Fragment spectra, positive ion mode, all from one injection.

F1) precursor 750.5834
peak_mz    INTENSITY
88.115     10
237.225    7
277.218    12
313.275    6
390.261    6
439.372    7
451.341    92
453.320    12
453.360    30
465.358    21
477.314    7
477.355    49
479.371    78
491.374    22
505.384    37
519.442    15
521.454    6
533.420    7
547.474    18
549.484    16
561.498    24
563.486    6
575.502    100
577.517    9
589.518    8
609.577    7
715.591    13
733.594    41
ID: Ranked ion formulas (unconfirmed): C42H81NNaO8+ (91% of fragment height). Elutes at 464 s.

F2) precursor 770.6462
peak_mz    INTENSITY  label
88.114     2
184.075    2          C12H10NO+
213.111    3          C11H17O4+
239.233    2
313.275    10         C19H37O3+
411.305    3          C31H39+
437.325    5
439.337    6
439.384    3
465.354    3
467.411    2          C29H55O4+
469.351    5          C27H49O6+
479.370    3
491.405    2
497.382    32         C29H53O6+
523.467    2
547.467    3
549.485    20         C35H65O4+
551.502    9          C35H67O4+
577.512    6
578.536    3
579.528    6
629.547    2
655.567    3          C43H75O4+
735.608    22
753.625    2          C45H85O8+ (loss of NH3)
753.648    2
770.636    100
ID: C45H88NO8+; most likely C45H84O8 as [M+NH4]+. No structure assigned. Class: Glycerolipids. Confidence 0.84. Elutes at 464 s.

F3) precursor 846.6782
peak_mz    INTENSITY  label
293.210    19         C18H29O3+
517.421    4
519.438    44         C33H59O4+
521.438    3
531.400    6
547.396    24
548.391    6          C32H54NO6+
549.413    44         C33H57O6+
549.485    7          C35H65O4+
573.414    7          C35H57O6+
573.493    9          C37H65O4+
574.501    3
575.427    20
575.503    15         C37H67O4+
601.442    8
601.519    7          C39H69O4+
603.461    14         C37H63O6+
603.519    7          C35H71O7+
629.478    62         C39H65O6+
631.487    5
661.612    100        C43H81O4+
684.648    6
786.579    4
786.598    4
795.644    7
811.638    20
828.662    7
829.648    34
ID: Tentative composition C51H92NO8+. Elutes at 465 s.

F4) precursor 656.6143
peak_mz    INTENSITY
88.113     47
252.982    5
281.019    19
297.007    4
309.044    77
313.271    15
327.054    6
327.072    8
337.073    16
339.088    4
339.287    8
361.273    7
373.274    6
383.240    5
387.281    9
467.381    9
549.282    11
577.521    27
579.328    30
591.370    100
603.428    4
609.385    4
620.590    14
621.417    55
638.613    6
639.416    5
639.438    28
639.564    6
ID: Tentative composition C40H82NO5+. Elutes at 469 s.

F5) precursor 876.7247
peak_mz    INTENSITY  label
279.231    4          C18H31O2+
545.454    7          C35H61O4+
547.458    6          C31H63O7+
559.422    14         C31H59O8+
561.443    8
563.465    50         C35H63O5+
573.491    8          C37H65O4+
575.507    10         C37H67O4+
577.420    9
577.451    6          C35H61O6+
577.515    63         C37H69O4+
579.528    5
585.447    4
587.464    15         C37H63O5+
589.480    11         C37H65O5+
591.498    25         C37H67O5+
603.457    46
603.530    36
605.464    5
613.472    6          C35H65O8+
615.500    6          C39H67O5+
617.512    5          C39H69O5+
631.483    12
631.507    4
717.561    7
823.667    8
841.682    45
859.701    100        C53H95O8+ (loss of NH3)
ID: Tentative composition C53H98NO8+. Elutes at 470 s.

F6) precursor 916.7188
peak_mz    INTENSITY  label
233.152    1
271.165    1
289.178    4          C18H25O3+
307.190    2          C18H27O4+
547.455    1          C31H63O7+
549.485    2          C35H65O4+
571.438    1          C36H59O5+
573.487    1
575.499    23
577.508    1
599.418    1          C33H59O9+
599.438    2
601.442    4
617.436    4
617.468    1
619.454    6          C37H63O7+
625.447    4
627.456    4
643.454    10         C39H63O7+
645.475    4          C39H65O7+
671.490    1
745.586    1
847.686    1
863.674    3          C55H91O7+ (loss of 2 H2O + NH3)
865.694    2
881.684    15         C55H93O8+ (loss of H2O + NH3)
899.694    31         C55H95O9+ (loss of NH3)
916.717    100        C55H98NO9+ (precursor)
ID: Tentative composition C55H98NO9+. Elutes at 470 s.

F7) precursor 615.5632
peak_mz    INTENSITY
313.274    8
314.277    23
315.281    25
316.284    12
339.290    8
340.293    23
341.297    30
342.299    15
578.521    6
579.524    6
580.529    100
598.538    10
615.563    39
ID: Losses from the precursor: NH3 to 598.538, H2O + NH3 to 580.529. Ranked ion formulas (unconfirmed): C36H75N2O5+ (60% of fragment height). Top candidate: [M+NH4]+ of C36H71NO5. If C36H75N2O5+: main product ions: 598.538 C36H72NO5+, 580.529 C36H70NO4+, 342.299 C20H40NO3+, 315.281 C21H35N2+, 313.274 C19H37O3+. Elutes at 471 s.

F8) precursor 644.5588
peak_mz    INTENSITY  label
119.084    3
131.084    4
133.101    4          C10H13+
145.102    4
163.150    3
171.117    5          C13H15+
173.134    4
175.151    4
187.148    3
211.148    4          C16H19+
213.165    4
223.144    4
227.180    7          C17H23+
240.268    7          C16H34N+
266.279    4
269.228    6          C20H29+
283.246    4
293.227    22         C22H29+
311.237    35         C22H31O+
329.251    4
337.273    6          C21H37O3+
361.273    30         C23H37O3+
363.289    4
385.275    32
387.289    81         C25H39O3+
609.518    44
627.535    100        C41H71O4+ (loss of NH3)
644.558    97         C41H74NO4+ (precursor)
ID: Tentative composition C41H74NO4+. Elutes at 472 s.

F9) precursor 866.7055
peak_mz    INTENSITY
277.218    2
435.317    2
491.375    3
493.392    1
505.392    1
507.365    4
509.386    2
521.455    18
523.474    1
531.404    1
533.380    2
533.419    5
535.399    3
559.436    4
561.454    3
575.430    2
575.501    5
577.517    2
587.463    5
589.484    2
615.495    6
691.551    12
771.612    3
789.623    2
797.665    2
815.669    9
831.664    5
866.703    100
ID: Tentative composition C48H98N3NaO6P+. Another ion of the same compound would help confirm this. Elutes at 472 s.

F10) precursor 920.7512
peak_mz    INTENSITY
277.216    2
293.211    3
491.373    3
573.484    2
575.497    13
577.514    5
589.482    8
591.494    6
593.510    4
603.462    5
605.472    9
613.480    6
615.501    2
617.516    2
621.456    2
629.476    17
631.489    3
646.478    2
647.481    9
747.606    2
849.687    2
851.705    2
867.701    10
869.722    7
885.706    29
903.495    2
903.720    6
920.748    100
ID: Tentative composition C55H102NO9+. Elutes at 472 s.

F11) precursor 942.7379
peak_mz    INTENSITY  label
289.181    2          C18H25O3+
307.190    1          C18H27O4+
505.386    1
529.387    1          C33H53O5+
573.483    1
575.502    2          C37H67O4+
577.520    1          C37H69O4+
597.477    2
597.501    1
599.503    2          C39H67O4+
601.515    14
603.534    1          C39H71O4+
611.460    2
613.473    2
613.497    1
625.446    4          C39H61O6+
627.459    5          C39H63O6+
643.455    6          C39H63O7+
645.470    6          C39H65O7+
669.478    2          C41H65O7+
767.585    2          C48H79O7+
837.674    1
873.703    1
889.694    3          C57H93O7+ (loss of 2 H2O + NH3)
891.709    4
907.694    10
925.706    19         C57H97O9+ (loss of NH3)
942.733    100        C57H100NO9+ (precursor)
ID: Tentative composition C57H100NO9+. Confidence 0.71. Elutes at 473 s.

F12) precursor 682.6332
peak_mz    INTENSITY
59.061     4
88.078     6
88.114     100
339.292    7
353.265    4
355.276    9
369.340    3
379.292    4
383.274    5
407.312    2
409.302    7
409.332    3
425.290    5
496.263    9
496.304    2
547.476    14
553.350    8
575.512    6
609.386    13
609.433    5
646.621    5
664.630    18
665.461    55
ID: Composition C42H84NO5+; not identified further. A better scan would help confirm this. Elutes at 475 s.

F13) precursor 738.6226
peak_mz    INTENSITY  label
155.107    1
437.324    2          C26H45O5+
438.330    1
439.340    23         C26H47O5+
453.356    1
465.356    43         C28H49O5+
467.373    21         C28H51O5+
479.370    3
493.389    14         C30H53O5+
523.472    1
549.486    33         C35H65O4+
563.504    3          C36H67O4+
577.519    19         C37H69O4+
605.539    2          C35H73O7+
703.583    1
721.595    2
738.619    100        C44H84NO7+ (precursor)
ID: Tentative composition C44H84NO7+. Elutes at 477 s.

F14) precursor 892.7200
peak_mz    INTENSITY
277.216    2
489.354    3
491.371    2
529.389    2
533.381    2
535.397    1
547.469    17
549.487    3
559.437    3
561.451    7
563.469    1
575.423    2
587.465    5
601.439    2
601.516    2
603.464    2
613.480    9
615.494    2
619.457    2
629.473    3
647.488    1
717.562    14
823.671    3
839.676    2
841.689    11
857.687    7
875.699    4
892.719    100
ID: Losses from the precursor: NH3 to 875.699, H2O + NH3 to 857.687. Elutes at 477 s.

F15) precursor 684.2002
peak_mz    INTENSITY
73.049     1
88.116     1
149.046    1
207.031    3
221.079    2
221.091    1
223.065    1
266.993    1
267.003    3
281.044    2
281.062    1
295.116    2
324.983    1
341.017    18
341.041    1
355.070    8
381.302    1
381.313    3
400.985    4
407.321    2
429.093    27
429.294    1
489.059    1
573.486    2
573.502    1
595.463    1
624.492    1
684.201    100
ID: Reads as siloxane background ion. Confidence 0.95. Elutes at 481 s.

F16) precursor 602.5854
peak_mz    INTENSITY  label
250.252    4          C17H32N+
262.254    53         C18H32N+
280.264    7          C18H34NO+
314.279    2
328.297    1
340.362    1
567.525    11
572.577    2          C39H74NO+ (loss of CH2O)
584.576    9          C40H74NO+ (loss of H2O)
602.587    100        C40H76NO2+ (precursor)
ID: Tentatively the lipid Cer 40:2;O2 (C40H77NO3, [M+H-H2O]+). Confidence 0.65. Elutes at 481 s.

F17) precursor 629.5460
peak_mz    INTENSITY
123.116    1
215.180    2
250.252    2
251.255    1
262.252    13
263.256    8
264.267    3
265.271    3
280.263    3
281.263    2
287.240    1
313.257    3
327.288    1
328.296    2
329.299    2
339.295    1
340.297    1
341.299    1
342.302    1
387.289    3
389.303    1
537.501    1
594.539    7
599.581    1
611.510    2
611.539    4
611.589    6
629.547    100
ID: Composition C41H73O4+; not identified further. Elutes at 481 s.

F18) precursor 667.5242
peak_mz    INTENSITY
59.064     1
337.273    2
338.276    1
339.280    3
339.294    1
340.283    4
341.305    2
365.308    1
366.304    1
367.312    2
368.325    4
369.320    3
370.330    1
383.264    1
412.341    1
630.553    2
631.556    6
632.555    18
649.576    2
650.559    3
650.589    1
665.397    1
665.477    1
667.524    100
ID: Composition C41H72NaO5+; not identified further. Another ion of the same compound would help confirm this. Elutes at 482 s.

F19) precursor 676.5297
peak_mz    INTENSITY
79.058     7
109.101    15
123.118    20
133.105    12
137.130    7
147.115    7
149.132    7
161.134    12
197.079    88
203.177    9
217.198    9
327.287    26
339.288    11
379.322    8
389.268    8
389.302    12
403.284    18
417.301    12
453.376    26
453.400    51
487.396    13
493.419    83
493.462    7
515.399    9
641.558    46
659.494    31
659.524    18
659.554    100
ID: Small ions: 161.134 C12H17+, 123.118 C9H15+. Elutes at 482 s.

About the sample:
Sample origin: Homo sapiens
Method: positive ion mode
Material: white adipose tissue
Time: 7 days
Dose: 1 uM
Data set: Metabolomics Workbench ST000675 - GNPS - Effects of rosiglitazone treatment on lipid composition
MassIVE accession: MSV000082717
